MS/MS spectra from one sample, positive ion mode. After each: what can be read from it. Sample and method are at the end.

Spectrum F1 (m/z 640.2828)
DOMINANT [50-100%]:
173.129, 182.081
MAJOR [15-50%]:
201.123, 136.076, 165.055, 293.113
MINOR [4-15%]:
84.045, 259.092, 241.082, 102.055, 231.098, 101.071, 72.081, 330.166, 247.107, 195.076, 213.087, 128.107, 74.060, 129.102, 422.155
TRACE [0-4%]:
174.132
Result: [M+H]+ of C28H41N5O12; a weak lead is CCC(C)C(NC(=O)C(N)CC(=O)O)C(=O)NC(Cc1ccc(O)cc1)C(=O)NC(CCC(=O)O)C(=O)NC(C(=O)O)C(C)O or something close to it. tR 1.8 min.

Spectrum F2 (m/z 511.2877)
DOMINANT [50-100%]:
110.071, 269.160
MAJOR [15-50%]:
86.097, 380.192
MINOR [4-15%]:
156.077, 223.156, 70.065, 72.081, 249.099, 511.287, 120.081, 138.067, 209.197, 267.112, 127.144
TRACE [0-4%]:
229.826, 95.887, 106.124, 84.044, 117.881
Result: Best ion formula, uncertain: C23H39N6O7+. tR 1.5 min.

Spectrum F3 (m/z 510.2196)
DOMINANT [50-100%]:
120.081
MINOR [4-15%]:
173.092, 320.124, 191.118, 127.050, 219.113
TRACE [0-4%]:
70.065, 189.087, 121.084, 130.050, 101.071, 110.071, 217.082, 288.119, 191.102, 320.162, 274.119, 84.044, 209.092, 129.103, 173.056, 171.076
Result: Ranked ion formulas (unconfirmed): C22H32N5O9+ (100% of fragment height). Small ions: 173.092 C7H13N2O3+, 120.081 C8H10N+. Commonly read as 120.081 (phenylalanine immonium), though other structures fit. tR 1.6 min.

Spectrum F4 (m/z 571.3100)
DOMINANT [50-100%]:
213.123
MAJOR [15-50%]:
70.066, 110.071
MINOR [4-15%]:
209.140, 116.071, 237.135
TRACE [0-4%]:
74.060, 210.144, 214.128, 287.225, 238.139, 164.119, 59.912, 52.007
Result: Small ions: 116.071 C5H10NO2+, 110.071 C5H8N3+, 70.066 C4H8N+. Commonly read as 110.071 (histidine immonium), 70.066 (proline immonium), though other structures fit. tR 1.4 min.

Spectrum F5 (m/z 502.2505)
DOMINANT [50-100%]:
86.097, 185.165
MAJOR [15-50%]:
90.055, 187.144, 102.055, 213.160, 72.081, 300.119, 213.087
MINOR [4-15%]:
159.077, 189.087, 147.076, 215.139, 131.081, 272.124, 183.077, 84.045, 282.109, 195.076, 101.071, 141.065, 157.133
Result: Ranked ion formulas (unconfirmed): C21H36N5O9+ (100% of fragment height). Small ions: 159.077 C6H11N2O3+, 102.055 C4H8NO2+, 90.055 C3H8NO2+, 86.097 C5H12N+, 72.081 C4H10N+. Commonly read as 86.097 (leucine or isoleucine immonium), though other structures fit. tR 1.6 min.

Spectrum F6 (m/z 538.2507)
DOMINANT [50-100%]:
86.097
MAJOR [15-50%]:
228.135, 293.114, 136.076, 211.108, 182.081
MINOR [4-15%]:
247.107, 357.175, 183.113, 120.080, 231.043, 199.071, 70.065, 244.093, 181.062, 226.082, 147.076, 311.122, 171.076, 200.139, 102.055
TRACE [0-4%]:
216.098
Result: Small ions: 136.076 C8H10NO+, 120.080 C8H10N+, 86.097 C5H12N+, 70.065 C4H8N+. Commonly read as 136.076 (tyrosine immonium), 86.097 (leucine or isoleucine immonium), though other structures fit. tR 1.6 min.

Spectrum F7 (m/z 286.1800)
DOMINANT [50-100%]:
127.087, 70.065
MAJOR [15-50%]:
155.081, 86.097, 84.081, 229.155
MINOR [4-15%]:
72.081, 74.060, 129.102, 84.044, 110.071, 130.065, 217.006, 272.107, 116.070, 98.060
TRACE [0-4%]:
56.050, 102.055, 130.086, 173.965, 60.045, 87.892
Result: Small ions: 86.097 C5H12N+, 84.081 C5H10N+, 74.060 C3H8NO+, 72.081 C4H10N+, 70.065 C4H8N+. Commonly read as 86.097 (leucine or isoleucine immonium), 84.081 (lysine or pipecolate immonium), 70.065 (proline immonium), though other structures fit. tR 1.4 min.

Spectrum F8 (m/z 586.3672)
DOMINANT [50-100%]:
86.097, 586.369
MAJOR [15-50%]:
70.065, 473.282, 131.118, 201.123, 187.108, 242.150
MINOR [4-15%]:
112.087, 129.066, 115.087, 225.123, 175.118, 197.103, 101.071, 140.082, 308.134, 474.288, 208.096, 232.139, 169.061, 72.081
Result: Small ions: 131.118 C6H15N2O+, 129.066 C5H9N2O2+, 112.087 C5H10N3+, 86.097 C5H12N+, 70.065 C4H8N+. Commonly read as 86.097 (leucine or isoleucine immonium), 70.065 (proline immonium), though other structures fit. tR 1.8 min.

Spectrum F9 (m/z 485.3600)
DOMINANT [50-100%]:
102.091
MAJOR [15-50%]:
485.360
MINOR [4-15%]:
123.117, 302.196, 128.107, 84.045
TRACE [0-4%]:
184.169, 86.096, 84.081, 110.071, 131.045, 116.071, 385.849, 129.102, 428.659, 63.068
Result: [M+H]+ of C26H48N2O6; best candidate, uncertain: CC1(C)CC(OC(=O)CCC(=O)OC2CC(C)(C)N(CCO)C(C)(C)C2)CC(C)(C)N1CCO. tR 1.4 min.
Structure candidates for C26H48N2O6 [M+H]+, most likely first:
- CC1(C)CC(OC(=O)CCC(=O)OC2CC(C)(C)N(CCO)C(C)(C)C2)CC(C)(C)N1CCO, p=0.54
- CCON1C(C)(C)CC(OC(=O)CCC(=O)OC2CC(C)(C)N(OCC)C(C)(C)C2)CC1(C)C, p=0.04
- other, p=0.42

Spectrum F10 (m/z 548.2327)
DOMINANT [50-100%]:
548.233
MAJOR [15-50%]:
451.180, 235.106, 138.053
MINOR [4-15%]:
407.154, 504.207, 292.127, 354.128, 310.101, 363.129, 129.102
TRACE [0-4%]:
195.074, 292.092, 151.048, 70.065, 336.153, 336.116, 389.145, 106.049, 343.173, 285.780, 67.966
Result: C23H35N5NaO9+; most likely C23H35N5O9 as [M+Na]+. No structure assigned. Another ion of the same compound would help confirm this. tR 1.4 min.

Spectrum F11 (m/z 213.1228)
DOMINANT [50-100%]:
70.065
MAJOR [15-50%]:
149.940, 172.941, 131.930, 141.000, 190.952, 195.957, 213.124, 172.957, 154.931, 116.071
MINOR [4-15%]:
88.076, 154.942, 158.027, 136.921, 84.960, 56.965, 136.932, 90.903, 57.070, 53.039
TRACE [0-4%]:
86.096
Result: Small ions: 116.071 C5H10NO2+, 88.076 C4H10NO+, 70.065 C4H8N+. Commonly read as 70.065 (proline immonium), though other structures fit. tR 1.4 min.

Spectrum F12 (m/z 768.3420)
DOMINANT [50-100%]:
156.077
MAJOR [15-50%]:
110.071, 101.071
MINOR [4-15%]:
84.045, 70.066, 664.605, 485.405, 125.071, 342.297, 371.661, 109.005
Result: Small ions: 156.077 C6H10N3O2+, 110.071 C5H8N3+, 101.071 C4H9N2O+, 84.045 C4H6NO+, 70.066 C4H8N+. Commonly read as 110.071 (histidine immonium), though other structures fit. tR 1.4 min.

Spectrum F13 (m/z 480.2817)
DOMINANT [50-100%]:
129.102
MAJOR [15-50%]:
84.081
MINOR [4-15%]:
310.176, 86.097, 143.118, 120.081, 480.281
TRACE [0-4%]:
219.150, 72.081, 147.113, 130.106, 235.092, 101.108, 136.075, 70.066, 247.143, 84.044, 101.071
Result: Ranked ion formulas (unconfirmed): C23H38N5O6+ (96% of fragment height). Small ions: 143.118 C7H15N2O+, 129.102 C6H13N2O+, 120.081 C8H10N+, 86.097 C5H12N+, 84.081 C5H10N+. Commonly read as 84.081 (lysine or pipecolate immonium), though other structures fit. tR 1.8 min.

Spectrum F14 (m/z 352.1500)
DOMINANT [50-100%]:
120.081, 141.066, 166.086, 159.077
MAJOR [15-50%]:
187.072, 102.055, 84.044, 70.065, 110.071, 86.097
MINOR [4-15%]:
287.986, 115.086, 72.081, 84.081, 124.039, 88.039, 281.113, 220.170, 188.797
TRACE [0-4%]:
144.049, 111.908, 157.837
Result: [M+H]+ of C16H21N3O6; a weak lead is Ala-Asp-Phe, CC(N)C(=O)NC(CC(=O)O)C(=O)NC(Cc1ccccc1)C(=O)O or something close to it. tR 1.4 min.
Structure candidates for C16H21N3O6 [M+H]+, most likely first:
- Ala-Asp-Phe, CC(N)C(=O)NC(CC(=O)O)C(=O)NC(Cc1ccccc1)C(=O)O, p=0.65
- other, p=0.35

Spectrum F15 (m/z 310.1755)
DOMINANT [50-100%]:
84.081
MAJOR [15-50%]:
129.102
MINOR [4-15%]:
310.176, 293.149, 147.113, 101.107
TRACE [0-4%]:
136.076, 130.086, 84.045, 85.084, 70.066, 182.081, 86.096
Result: [M+H]+ of C15H23N3O4; a weak lead is H-Lys-Tyr-OH, NCCCCC(N)C(=O)NC(Cc1ccc(O)cc1)C(=O)O or something close to it. tR 1.8 min.
Structure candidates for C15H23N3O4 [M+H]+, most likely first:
- H-Lys-Tyr-OH, NCCCCC(N)C(=O)NC(Cc1ccc(O)cc1)C(=O)O, p=0.58
- tyrosyllysine, NCCCCC(NC(=O)C(N)Cc1ccc(O)cc1)C(=O)O, p=0.07
- other, p=0.35

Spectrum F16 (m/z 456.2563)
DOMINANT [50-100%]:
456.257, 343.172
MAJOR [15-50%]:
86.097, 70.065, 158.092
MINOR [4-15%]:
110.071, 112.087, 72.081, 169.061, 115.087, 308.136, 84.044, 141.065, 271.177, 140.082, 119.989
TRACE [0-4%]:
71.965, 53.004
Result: Small ions: 158.092 C6H12N3O2+, 112.087 C5H10N3+, 110.071 C5H8N3+, 86.097 C5H12N+, 70.065 C4H8N+. Commonly read as 86.097 (leucine or isoleucine immonium), 70.065 (proline immonium), though other structures fit. tR 1.6 min.

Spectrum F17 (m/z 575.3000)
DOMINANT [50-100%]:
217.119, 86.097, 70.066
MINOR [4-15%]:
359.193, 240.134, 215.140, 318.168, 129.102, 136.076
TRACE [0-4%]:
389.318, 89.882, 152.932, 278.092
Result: Small ions: 129.102 C6H13N2O+, 86.097 C5H12N+, 70.066 C4H8N+. Commonly read as 86.097 (leucine or isoleucine immonium), 70.066 (proline immonium), though other structures fit. tR 1.4 min.

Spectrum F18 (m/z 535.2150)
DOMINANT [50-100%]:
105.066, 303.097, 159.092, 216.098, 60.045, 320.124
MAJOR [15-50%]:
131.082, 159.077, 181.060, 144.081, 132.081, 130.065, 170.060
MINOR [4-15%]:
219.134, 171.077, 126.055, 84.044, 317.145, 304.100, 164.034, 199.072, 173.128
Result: Best ion formula, uncertain: C23H31N6O9+. tR 1.5 min.

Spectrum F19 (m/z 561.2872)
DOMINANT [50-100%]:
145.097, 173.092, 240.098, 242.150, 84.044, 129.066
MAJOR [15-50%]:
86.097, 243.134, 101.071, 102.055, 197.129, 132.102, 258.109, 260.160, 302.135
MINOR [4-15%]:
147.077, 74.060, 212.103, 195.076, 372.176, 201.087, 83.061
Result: Best ion formula, uncertain: C23H41N6O10+. tR 1.6 min.

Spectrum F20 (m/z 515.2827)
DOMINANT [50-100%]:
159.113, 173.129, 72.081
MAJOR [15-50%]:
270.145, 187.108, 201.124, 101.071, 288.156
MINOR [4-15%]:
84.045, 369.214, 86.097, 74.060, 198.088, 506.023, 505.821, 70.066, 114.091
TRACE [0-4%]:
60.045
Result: Small ions: 173.129 C8H17N2O2+, 159.113 C7H15N2O2+, 101.071 C4H9N2O+, 84.045 C4H6NO+, 72.081 C4H10N+. tR 1.4 min.

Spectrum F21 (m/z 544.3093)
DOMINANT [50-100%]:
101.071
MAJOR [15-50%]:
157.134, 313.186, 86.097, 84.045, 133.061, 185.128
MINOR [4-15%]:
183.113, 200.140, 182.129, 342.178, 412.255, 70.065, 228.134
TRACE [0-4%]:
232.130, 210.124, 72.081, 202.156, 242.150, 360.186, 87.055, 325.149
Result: Small ions: 157.134 C8H17N2O+, 101.071 C4H9N2O+, 86.097 C5H12N+, 84.045 C4H6NO+. Commonly read as 86.097 (leucine or isoleucine immonium), 84.045 (glutamate or glutamine fragment), though other structures fit. tR 1.6 min.

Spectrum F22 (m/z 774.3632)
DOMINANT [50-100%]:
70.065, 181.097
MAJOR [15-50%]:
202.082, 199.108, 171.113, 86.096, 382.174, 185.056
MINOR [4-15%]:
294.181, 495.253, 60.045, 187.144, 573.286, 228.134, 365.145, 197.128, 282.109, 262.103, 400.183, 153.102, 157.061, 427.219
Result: Small ions: 171.113 C8H15N2O2+, 86.096 C5H12N+, 70.065 C4H8N+, 60.045 C2H6NO+. Commonly read as 86.096 (leucine or isoleucine immonium), 70.065 (proline immonium), though other structures fit. tR 1.7 min.

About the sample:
Source: Mus musculus
Mass spectrometer: Q Exactive
Strain: C57BL/6N
Treatment: control (no sleep deprivation)
Extract: methanol-water (4:1)
Material: serum
Method: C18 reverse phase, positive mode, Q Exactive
Health: healthy
Project: ONR Primary - plasma
